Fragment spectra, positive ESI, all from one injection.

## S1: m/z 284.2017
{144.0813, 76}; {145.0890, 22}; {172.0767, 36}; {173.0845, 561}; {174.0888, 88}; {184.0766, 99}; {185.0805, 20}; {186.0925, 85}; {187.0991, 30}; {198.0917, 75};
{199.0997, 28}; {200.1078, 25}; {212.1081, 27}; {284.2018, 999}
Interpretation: Tentatively 3-methyl-2-[(E)-non-2-enyl]-1H-quinolin-4-one, CCCCCCC=CCc1[nH]c2ccccc2c(=O)c1C (C19H25NO, [M+H]+). RT = 1151 s.
Peak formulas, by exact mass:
- 284.2018 precursor
- 212.1081 C14H14NO+
- 200.1078 C13H14NO+
- 198.0917 C13H12NO+
- 186.0925 C12H12NO+
- 184.0766 C12H10NO+
- 172.0767 C11H10NO+
- 144.0813 C10H10N+
Ranked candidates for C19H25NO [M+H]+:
- 3-methyl-2-[(E)-non-2-enyl]-1H-quinolin-4-one, CCCCCCC=CCc1[nH]c2ccccc2c(=O)c1C 0.62
- 2-methyl-3-[(Z)-non-2-enyl]-1H-quinolin-4-one, CCCCCCC=CCc1c(C)[nH]c2ccccc2c1=O 0.06
- something else 0.32

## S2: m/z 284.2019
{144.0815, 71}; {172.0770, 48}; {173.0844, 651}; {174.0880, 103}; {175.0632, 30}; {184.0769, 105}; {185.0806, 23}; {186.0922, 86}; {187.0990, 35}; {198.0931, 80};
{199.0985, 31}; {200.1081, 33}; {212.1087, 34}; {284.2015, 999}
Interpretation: Tentatively 3-methyl-2-[(E)-non-2-enyl]-1H-quinolin-4-one, CCCCCCC=CCc1[nH]c2ccccc2c(=O)c1C (C19H25NO, [M+H]+). RT = 1135 s.
Peak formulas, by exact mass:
- 284.2015 precursor
- 212.1087 C14H14NO+
- 200.1081 C13H14NO+
- 198.0931 C13H12NO+
- 186.0922 C12H12NO+
- 184.0769 C12H10NO+
- 172.0770 C11H10NO+
- 144.0815 C10H10N+
Ranked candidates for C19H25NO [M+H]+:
- 3-methyl-2-[(E)-non-2-enyl]-1H-quinolin-4-one, CCCCCCC=CCc1[nH]c2ccccc2c(=O)c1C 0.62
- 2-methyl-3-[(Z)-non-2-enyl]-1H-quinolin-4-one, CCCCCCC=CCc1c(C)[nH]c2ccccc2c1=O 0.06
- something else 0.32

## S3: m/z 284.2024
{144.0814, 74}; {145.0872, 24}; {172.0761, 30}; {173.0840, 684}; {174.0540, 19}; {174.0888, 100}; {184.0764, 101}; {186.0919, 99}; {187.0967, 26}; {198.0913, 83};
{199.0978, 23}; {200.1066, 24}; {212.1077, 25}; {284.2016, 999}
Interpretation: Tentatively 3-methyl-2-[(E)-non-2-enyl]-1H-quinolin-4-one, CCCCCCC=CCc1[nH]c2ccccc2c(=O)c1C (C19H25NO, [M+H]+). RT = 1152 s.
Peak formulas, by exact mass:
- 284.2016 precursor
- 198.0913 C13H12NO+
- 186.0919 C12H12NO+
- 184.0764 C12H10NO+
- 172.0761 C11H10NO+
- 144.0814 C10H10N+
Ranked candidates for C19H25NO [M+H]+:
- 3-methyl-2-[(E)-non-2-enyl]-1H-quinolin-4-one, CCCCCCC=CCc1[nH]c2ccccc2c(=O)c1C 0.62
- 2-methyl-3-[(Z)-non-2-enyl]-1H-quinolin-4-one, CCCCCCC=CCc1c(C)[nH]c2ccccc2c1=O 0.06
- something else 0.32

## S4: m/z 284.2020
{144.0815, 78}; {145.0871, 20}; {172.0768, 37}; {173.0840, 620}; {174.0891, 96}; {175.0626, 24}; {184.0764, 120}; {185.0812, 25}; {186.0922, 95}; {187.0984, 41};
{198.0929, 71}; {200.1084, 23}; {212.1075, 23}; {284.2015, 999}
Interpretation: Tentatively 3-methyl-2-[(E)-non-2-enyl]-1H-quinolin-4-one, CCCCCCC=CCc1[nH]c2ccccc2c(=O)c1C (C19H25NO, [M+H]+). RT = 1149 s.
Peak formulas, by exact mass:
- 284.2015 precursor
- 198.0929 C13H12NO+
- 186.0922 C12H12NO+
- 184.0764 C12H10NO+
- 172.0768 C11H10NO+
- 144.0815 C10H10N+
Ranked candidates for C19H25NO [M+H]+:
- 3-methyl-2-[(E)-non-2-enyl]-1H-quinolin-4-one, CCCCCCC=CCc1[nH]c2ccccc2c(=O)c1C 0.62
- 2-methyl-3-[(Z)-non-2-enyl]-1H-quinolin-4-one, CCCCCCC=CCc1c(C)[nH]c2ccccc2c1=O 0.06
- something else 0.32

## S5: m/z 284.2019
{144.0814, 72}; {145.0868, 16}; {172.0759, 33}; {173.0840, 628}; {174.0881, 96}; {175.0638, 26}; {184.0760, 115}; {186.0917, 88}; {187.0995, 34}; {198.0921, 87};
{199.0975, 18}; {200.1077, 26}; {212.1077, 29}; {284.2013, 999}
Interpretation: Tentatively 3-methyl-2-[(E)-non-2-enyl]-1H-quinolin-4-one, CCCCCCC=CCc1[nH]c2ccccc2c(=O)c1C (C19H25NO, [M+H]+). RT = 1138 s.
Peak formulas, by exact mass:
- 284.2013 precursor
- 212.1077 C14H14NO+
- 200.1077 C13H14NO+
- 198.0921 C13H12NO+
- 186.0917 C12H12NO+
- 184.0760 C12H10NO+
- 172.0759 C11H10NO+
- 144.0814 C10H10N+
Ranked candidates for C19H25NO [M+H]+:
- 3-methyl-2-[(E)-non-2-enyl]-1H-quinolin-4-one, CCCCCCC=CCc1[nH]c2ccccc2c(=O)c1C 0.62
- 2-methyl-3-[(Z)-non-2-enyl]-1H-quinolin-4-one, CCCCCCC=CCc1c(C)[nH]c2ccccc2c1=O 0.06
- something else 0.32

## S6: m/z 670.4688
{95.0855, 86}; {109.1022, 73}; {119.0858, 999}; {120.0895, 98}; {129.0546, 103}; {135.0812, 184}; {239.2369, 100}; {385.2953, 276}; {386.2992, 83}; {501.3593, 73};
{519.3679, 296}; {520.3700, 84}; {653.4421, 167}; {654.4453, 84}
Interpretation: Ion formula probably C40H64NO7+. RT = 1154 s.
Peak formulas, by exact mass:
- 653.4421 C40H61O7+
- 519.3679 C31H51O6+
- 501.3593 C31H49O5+
- 385.2953 C22H41O5+
- 239.2369 C16H31O+
- 135.0812 C9H11O+
- 129.0546 C6H9O3+
- 119.0858 C9H11+
- 109.1022 C8H13+
- 95.0855 C7H11+
Ranked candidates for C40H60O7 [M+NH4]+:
- CCCCCCCCCCCCCCCC(=O)OCC(O)C1OC(c2ccc(C)c(C)c2)OC2COC(c3ccc(C)c(C)c3)OC21 (in silico) 0.11
- CCCCCCCCCCCCCCCC(=O)OC(CO)C1OC(c2ccc(C)c(C)c2)OC2COC(c3ccc(C)c(C)c3)OC21 (in silico) 0.03
- something else 0.86

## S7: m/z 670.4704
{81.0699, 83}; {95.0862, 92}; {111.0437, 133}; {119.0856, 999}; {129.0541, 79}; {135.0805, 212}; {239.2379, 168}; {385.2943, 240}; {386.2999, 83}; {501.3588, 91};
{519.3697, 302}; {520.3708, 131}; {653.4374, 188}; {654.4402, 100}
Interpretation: Ion formula probably C40H64NO7+. RT = 1156 s.
Peak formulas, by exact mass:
- 654.4402 C39H60NO7+
- 653.4374 C40H61O7+
- 519.3697 C31H51O6+
- 501.3588 C31H49O5+
- 385.2943 C22H41O5+
- 239.2379 C16H31O+
- 135.0805 C9H11O+
- 129.0541 C6H9O3+
- 119.0856 C9H11+
- 111.0437 C6H7O2+
- 95.0862 C7H11+
- 81.0699 C6H9+
Ranked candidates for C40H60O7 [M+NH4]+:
- CCCCCCCCCCCCCCCC(=O)OCC(O)C1OC(c2ccc(C)c(C)c2)OC2COC(c3ccc(C)c(C)c3)OC21 (in silico) 0.11
- CCCCCCCCCCCCCCCC(=O)OC(CO)C1OC(c2ccc(C)c(C)c2)OC2COC(c3ccc(C)c(C)c3)OC21 (in silico) 0.03
- something else 0.86

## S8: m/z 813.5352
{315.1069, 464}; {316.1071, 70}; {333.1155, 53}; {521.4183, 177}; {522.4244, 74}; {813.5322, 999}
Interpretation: Ion formula probably C42H78NaO13+. Another ion of the same compound would help confirm this. RT = 1128 s

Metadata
Organism or sample type: Burkholderia
Instrument: impact
Sample: strain: Burkholderia multivorans CF-1; medium: LB; time: 48 h; extract: ethyl acetate
Title: Burkholderia trimethoprim LB
